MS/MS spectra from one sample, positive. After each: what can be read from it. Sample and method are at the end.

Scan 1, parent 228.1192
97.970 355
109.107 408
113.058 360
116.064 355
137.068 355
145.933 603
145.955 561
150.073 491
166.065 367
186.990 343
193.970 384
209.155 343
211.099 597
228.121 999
Tentative composition C9H19NNaO4+. Another ion of the same compound would help confirm this. Much of the strong signal is not assigned to this ion. tR 1.1 min.

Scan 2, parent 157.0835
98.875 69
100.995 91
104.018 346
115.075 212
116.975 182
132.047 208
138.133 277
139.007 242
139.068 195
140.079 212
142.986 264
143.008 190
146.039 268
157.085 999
Tentative composition C8H13O3+. A better scan would help confirm this. Much of the strong signal is not assigned to this ion. tR 1.4 min.

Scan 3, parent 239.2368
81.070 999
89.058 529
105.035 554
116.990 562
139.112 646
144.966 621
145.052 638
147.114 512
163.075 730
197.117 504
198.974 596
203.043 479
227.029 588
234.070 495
Tentative composition C16H31O+. Much of the strong signal is not assigned to this ion. tR 1.8 min.

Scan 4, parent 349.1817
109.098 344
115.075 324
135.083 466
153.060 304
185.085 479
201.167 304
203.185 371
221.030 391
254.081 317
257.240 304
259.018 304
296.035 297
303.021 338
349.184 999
Tentative composition C14H30NaO8+. Another ion of the same compound would help confirm this. Much of the strong signal is not assigned to this ion. tR 1.8 min.

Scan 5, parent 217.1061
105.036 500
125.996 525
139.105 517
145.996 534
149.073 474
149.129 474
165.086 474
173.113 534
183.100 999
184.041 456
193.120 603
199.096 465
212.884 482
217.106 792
Tentative composition C10H17O5+. Another ion of the same compound would help confirm this. Much of the strong signal is not assigned to this ion. tR 1.9 min.

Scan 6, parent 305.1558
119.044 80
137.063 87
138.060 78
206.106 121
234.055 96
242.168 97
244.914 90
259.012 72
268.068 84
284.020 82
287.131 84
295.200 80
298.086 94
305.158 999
Tentative composition C12H26NaO7+. Another ion of the same compound would help confirm this. tR 1.9 min.

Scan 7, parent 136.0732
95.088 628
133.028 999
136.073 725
Tentative composition C6H11NNaO+. Another ion of the same compound would help confirm this. tR 1.9 min.

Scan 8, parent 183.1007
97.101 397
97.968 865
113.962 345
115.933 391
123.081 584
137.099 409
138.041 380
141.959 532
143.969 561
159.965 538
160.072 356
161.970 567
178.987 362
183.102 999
Tentative composition C10H15O3+. A better scan would help confirm this. Much of the strong signal is not assigned to this ion. tR 2.0 min.

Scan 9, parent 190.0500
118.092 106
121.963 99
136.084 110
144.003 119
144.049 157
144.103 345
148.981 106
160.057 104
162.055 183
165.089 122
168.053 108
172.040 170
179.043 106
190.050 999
Tentative composition C10H8NO3+. tR 2.0 min.

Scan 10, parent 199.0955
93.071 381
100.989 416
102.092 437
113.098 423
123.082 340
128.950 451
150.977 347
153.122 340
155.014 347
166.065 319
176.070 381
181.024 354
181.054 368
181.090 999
Tentative composition C10H15O4+. A better scan would help confirm this. Much of the strong signal is not assigned to this ion. tR 2.1 min.

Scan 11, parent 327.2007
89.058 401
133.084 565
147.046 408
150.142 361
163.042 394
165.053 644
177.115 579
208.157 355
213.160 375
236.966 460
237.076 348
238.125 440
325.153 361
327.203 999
[M+H]+ of C14H30O8; best candidate, uncertain: heptaethylene glycol, OCCOCCOCCOCCOCCOCCOCCO. Much of the strong signal is not assigned to this ion. tR 2.1 min.

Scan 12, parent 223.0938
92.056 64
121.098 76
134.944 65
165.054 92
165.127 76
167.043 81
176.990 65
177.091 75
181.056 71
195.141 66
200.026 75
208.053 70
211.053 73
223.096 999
Tentative composition C10H16NaO4+. Another ion of the same compound would help confirm this. tR 2.1 min.

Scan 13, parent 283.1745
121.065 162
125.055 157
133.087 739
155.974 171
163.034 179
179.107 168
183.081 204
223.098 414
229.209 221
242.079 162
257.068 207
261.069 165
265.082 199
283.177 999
The ion is C12H27O7+. A better scan would help confirm this. Much of the strong signal is not assigned to this ion. tR 2.2 min.

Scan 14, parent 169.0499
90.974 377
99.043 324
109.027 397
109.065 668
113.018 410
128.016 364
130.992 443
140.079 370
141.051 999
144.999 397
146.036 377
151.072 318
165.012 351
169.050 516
Tentative composition C8H9O4+. Possibly formed in the source. Much of the strong signal is not assigned to this ion. tR 2.2 min.

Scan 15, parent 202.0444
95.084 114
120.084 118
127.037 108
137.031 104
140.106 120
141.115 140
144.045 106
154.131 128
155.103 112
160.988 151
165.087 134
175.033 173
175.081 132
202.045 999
[M+H]+ of C10H7N3S; best candidate, uncertain: Thiabendazole, c1ccc2[nH]c(-c3cscn3)nc2c1. tR 2.3 min.

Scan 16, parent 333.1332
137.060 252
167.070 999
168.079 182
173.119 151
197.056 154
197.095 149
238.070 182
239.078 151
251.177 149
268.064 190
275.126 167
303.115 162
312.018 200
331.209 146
Tentative composition C18H21O6+. Much of the strong signal is not assigned to this ion. tR 2.3 min.

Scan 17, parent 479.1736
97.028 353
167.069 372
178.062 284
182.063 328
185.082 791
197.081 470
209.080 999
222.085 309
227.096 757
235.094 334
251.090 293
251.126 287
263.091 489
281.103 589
[M+H]+ of C20H30O13; a weak lead is Kelampayoside A, COc1cc(OC2OC(COC3OCC(O)(CO)C3O)C(O)C(O)C2O)cc(OC)c1OC or something close to it. Estimated probability 0.57. tR 2.4 min.
Fragment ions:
- 97.028 C5H5O2+
- 167.069 C9H11O3+
- 185.082 C9H13O4+
- 197.081 C10H13O4+
- 209.080 C11H13O4+
- 235.094 C13H15O4+
- 251.090 C13H15O5+
- 251.126 C14H19O4+
- 263.091 C14H15O5+
- 281.103 C14H17O6+
Ranked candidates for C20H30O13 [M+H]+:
- Kelampayoside A, COc1cc(OC2OC(COC3OCC(O)(CO)C3O)C(O)C(O)C2O)cc(OC)c1OC (0.13)
- COc1cc(OC2OC(COC3OCC(O)C(O)C3O)C(O)C(O)C2O)cc(OC)c1OC (0.06)
- other (0.81)

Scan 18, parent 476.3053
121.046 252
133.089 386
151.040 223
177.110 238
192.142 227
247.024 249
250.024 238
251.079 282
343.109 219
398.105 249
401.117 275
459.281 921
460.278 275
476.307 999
Tentative composition C20H46NO11+. A better scan would help confirm this. Estimated probability 0.71. tR 2.5 min.
Fragment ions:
- 151.040 C8H7O3+
- 177.110 C8H17O4+
- 459.281 C20H43O11+ (loss of NH3)
- 460.278 C19H42NO11+ (loss of CH4)
- 476.307 precursor

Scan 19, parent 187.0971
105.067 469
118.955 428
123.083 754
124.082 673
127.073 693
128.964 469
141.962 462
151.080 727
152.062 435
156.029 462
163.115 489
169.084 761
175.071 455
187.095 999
Tentative composition C9H15O4+. A better scan would help confirm this. Much of the strong signal is not assigned to this ion. tR 2.5 min.

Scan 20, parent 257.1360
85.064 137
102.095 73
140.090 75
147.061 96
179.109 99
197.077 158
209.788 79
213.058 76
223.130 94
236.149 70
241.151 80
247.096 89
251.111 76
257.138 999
Tentative composition C13H21O5+. Possibly formed in the source. tR 2.7 min.

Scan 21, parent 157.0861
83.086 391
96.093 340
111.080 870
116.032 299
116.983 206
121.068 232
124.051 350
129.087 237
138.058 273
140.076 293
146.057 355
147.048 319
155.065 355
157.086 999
Tentative composition C8H13O3+. tR 2.8 min.

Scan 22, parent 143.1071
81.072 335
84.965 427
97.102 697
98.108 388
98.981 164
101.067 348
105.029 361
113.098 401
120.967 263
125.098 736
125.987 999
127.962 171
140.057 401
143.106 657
Tentative composition C8H15O2+. tR 2.8 min.

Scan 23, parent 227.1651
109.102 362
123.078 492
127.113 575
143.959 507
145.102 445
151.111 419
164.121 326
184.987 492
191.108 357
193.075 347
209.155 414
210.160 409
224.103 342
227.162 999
Tentative composition C13H23O3+. Much of the strong signal is not assigned to this ion. tR 2.9 min.

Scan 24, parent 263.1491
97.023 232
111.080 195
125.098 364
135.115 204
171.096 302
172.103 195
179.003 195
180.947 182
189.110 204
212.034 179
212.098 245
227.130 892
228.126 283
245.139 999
Tentative composition C12H23O6+. Much of the strong signal is not assigned to this ion. tR 3.0 min.

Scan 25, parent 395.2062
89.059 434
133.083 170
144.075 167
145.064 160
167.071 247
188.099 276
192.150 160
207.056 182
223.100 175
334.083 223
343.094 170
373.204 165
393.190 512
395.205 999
Tentative composition C19H32NaO7+. Another ion of the same compound would help confirm this. tR 3.1 min.

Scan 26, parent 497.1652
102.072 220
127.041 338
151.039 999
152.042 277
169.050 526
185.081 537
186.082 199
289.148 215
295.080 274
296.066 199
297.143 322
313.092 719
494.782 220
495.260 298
Tentative composition C23H29O12+. tR 3.4 min.

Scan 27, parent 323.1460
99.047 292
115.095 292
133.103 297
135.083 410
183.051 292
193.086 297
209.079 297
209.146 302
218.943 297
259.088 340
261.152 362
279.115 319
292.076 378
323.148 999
Tentative composition C15H24NaO6+. The call may need more than this one scan. Much of the strong signal is not assigned to this ion. tR 3.5 min.

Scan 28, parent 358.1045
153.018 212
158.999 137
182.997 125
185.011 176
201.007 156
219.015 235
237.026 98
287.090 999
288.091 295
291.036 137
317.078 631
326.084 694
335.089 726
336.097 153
Reads as metal adduct ion. Estimated probability 0.55. tR 3.6 min.

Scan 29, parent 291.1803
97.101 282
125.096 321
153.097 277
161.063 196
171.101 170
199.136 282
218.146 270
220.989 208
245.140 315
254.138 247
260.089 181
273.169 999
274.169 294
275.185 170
Tentative composition C14H27O6+. Much of the strong signal is not assigned to this ion. tR 4.0 min.

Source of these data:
Sample origin: Homo sapiens
Mass spectrometer: maXis
Time: 4 months after first collection (Time2)
Extract: ethanol-water (1:1)
Method: maXis Impact, ESI positive
Material: hand skin swab
Title: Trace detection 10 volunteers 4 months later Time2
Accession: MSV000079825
